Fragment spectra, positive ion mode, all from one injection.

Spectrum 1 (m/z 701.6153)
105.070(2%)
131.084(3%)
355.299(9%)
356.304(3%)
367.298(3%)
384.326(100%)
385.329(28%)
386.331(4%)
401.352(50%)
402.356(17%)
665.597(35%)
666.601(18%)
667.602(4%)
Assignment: Ion formula probably C44H81N2O4+. Class: Fatty Acyls. tR 9.6 min.
Peaks: 665.597 C44H77N2O2+ (loss of 2 H2O); 401.352 C26H45N2O+; 384.326 C26H42NO+; 355.299 C25H39O+
Structure candidates for C44H80N2O4 [M+H]+, most likely first: CCCCCCC(O)CCCCCCCCCCC(=O)NCc1cccc(CNC(=O)CCCCCCCCCCC(O)CCCCCC)c1, p=0.28; CCCCCCC(O)CCCCCCCCCCC(=O)NCc1ccc(CNC(=O)CCCCCCCCCCC(O)CCCCCC)cc1, p=0.17; CCCCCCCC(O)CCCCCCCCCC(=O)NCc1cccc(CNC(=O)CCCCCCCCCC(O)CCCCCCC)c1, p=0.03; something else, p=0.52

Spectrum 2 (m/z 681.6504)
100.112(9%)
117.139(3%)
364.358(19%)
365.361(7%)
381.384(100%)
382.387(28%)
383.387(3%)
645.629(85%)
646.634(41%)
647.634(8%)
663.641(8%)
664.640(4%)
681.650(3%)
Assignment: [M+H]+ of C42H84N2O4; a weak lead is CCCCCCC(O)CCCCCCCCCCC(=O)NCCCCCCNC(=O)CCCCCCCCCCC(O)CCCCCC or something close to it. tR 9.6 min.
Peaks: 681.650 C42H85N2O4+ (precursor); 663.641 C42H83N2O3+ (loss of H2O); 645.629 C42H81N2O2+ (loss of 2 H2O); 381.384 C24H49N2O+; 364.358 C24H46NO+; 100.112 C6H14N+
Structure candidates for C42H84N2O4 [M+H]+, most likely first: CCCCCCC(O)CCCCCCCCCCC(=O)NCCCCCCNC(=O)CCCCCCCCCCC(O)CCCCCC, p=0.51; CCCCCCCCC(O)CCCCCCCCC(=O)NCCCCCCNC(=O)CCCCCCCCC(O)CCCCCCCC, p=0.04; something else, p=0.45

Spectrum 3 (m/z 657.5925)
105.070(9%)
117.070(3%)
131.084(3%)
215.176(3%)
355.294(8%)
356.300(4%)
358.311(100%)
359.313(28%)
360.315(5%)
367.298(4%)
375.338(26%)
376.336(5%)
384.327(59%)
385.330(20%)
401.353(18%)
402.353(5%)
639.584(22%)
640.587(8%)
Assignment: Ion formula probably C42H82KO2+. This ion alone may not settle the call. Much of the strong signal is not assigned to this ion. tR 10.5 min.

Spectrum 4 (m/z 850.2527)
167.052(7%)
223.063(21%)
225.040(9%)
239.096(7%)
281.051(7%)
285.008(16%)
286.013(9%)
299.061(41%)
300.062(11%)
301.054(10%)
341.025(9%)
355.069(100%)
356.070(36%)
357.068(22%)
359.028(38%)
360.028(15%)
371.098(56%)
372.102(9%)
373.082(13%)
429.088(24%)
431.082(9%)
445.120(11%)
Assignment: Likely siloxane background ion. tR 11.0 min.

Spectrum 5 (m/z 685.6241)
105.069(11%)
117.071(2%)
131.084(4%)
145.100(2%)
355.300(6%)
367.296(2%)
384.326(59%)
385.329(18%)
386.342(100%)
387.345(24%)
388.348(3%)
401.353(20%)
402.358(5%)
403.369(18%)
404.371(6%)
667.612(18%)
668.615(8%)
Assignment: Ion formula probably C44H81N2O3+. tR 11.1 min.
Peaks: 667.612 C44H79N2O2+ (loss of H2O); 403.369 C26H47N2O+; 401.353 C26H45N2O+; 386.342 C26H44NO+; 384.326 C26H42NO+; 355.300 C25H39O+; 105.069 C8H9+
Structure candidates for C44H80N2O3 [M+H]+, most likely first: CCCCCCCCCCCCCCCCCC(=O)NCc1cccc(CNC(=O)CCCCCCCCCCC(O)CCCCCC)c1, p=0.26; something else, p=0.74

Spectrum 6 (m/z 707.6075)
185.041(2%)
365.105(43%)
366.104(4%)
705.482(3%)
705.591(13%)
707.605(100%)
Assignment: Ion formula probably C44H84ClN2S+. A better scan would help confirm this. tR 11.1 min.

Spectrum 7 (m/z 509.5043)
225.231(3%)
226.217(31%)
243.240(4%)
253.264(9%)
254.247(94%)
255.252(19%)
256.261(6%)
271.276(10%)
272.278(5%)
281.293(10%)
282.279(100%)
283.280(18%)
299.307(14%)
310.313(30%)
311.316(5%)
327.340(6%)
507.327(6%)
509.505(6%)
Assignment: [M+H]+ of C32H64N2O2; a weak lead is N-[2-(tetradecanoylamino)ethyl]hexadecanamide, CCCCCCCCCCCCCCCC(=O)NCCNC(=O)CCCCCCCCCCCCC or something close to it. Class: Fatty Acyls. tR 11.2 min.
Peaks: 509.505 C32H65N2O2+ (precursor); 327.340 C20H43N2O+; 299.307 C18H39N2O+; 282.279 C18H36NO+; 271.276 C16H35N2O+; 254.247 C16H32NO+; 253.264 C16H33N2+; 226.217 C14H28NO+
Structure candidates for C32H64N2O2 [M+H]+, most likely first: N-[2-(tetradecanoylamino)ethyl]hexadecanamide, CCCCCCCCCCCCCCCC(=O)NCCNC(=O)CCCCCCCCCCCCC, p=0.50; something else, p=0.50

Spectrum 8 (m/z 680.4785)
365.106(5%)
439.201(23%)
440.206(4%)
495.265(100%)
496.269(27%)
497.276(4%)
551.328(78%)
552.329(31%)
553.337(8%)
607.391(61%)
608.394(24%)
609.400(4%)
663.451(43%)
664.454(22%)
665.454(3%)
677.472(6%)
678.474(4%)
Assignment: Ion formula probably C42H67NO4P+. Class: Organic phosphoric acids and derivatives. tR 11.8 min.
Peaks: 664.454 C41H63NO4P+ (loss of CH4); 663.451 C42H64O4P+ (loss of NH3); 607.391 C38H56O4P+ (loss of C4H11N); 551.328 C34H48O4P+; 495.265 C30H40O4P+; 439.201 C26H32O4P+

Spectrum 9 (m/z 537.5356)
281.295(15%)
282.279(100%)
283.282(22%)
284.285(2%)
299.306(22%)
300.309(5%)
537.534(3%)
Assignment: [M+H]+ of C34H68N2O2; a weak lead is N-[2-(hexadecanoylamino)ethyl]hexadecanamide, CCCCCCCCCCCCCCCC(=O)NCCNC(=O)CCCCCCCCCCCCCCC or something close to it. tR 12.0 min.
Peaks: 537.534 C34H69N2O2+ (precursor); 299.306 C18H39N2O+; 282.279 C18H36NO+; 281.295 C18H37N2+
Structure candidates for C34H68N2O2 [M+H]+, most likely first: N-[2-(hexadecanoylamino)ethyl]hexadecanamide, CCCCCCCCCCCCCCCC(=O)NCCNC(=O)CCCCCCCCCCCCCCC, p=0.68; something else, p=0.32

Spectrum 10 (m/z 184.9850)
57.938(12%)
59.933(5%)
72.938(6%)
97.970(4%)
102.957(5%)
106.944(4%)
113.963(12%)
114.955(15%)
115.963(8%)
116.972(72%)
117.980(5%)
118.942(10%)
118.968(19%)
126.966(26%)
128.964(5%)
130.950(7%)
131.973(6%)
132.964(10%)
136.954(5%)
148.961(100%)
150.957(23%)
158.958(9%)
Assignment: Likely inorganic or metal-containing ion. tR 13.2 min.

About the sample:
Instrument: maXis
Method: C18 UHPLC, positive mode, maXis Impact
Run type: blank
Title: GFOP - Food - Beverage - plate28 beverage
Accession: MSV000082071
